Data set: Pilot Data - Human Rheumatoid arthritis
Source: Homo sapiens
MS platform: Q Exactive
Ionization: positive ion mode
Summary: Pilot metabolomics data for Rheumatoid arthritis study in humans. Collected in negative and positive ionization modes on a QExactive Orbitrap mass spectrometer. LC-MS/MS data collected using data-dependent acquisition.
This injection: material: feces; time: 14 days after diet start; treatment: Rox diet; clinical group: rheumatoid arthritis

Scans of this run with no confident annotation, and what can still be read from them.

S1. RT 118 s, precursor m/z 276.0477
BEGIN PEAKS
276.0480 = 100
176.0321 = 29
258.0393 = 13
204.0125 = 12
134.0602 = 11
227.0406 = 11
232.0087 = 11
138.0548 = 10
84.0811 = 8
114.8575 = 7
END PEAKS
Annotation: Ion formula C11H11NNaO6+; adduct and structure open. This ion alone may not settle the call.

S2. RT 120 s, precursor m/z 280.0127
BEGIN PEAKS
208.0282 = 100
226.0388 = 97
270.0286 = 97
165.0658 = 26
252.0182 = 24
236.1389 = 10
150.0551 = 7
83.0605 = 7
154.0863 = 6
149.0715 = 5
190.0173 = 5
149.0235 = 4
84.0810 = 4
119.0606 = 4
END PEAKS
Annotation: Mass differences fit CO to 252.0182.

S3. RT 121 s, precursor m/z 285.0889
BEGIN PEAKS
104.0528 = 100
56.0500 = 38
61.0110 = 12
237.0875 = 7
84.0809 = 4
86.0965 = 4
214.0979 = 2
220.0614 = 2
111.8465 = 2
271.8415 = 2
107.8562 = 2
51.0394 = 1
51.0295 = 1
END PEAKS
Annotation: [M+H]+ of C12H16N2O4S; best candidate, uncertain: CSCCC(N)C(=O)Nc1ccc(O)c(C(=O)O)c1. Likely class: Carboxylic acids and derivatives.
Chance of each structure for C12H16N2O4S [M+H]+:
  CSCCC(N)C(=O)Nc1ccc(O)c(C(=O)O)c1 (0.53)
  not listed (0.47)
Peak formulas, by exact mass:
  m/z 237.0875 C11H13N2O4+ (CH4S lost)
  m/z 104.0528 C4H10NS+
  m/z 84.0809 C5H10N+
  m/z 61.0110 C2H5S+
  m/z 56.0500 C3H6N+
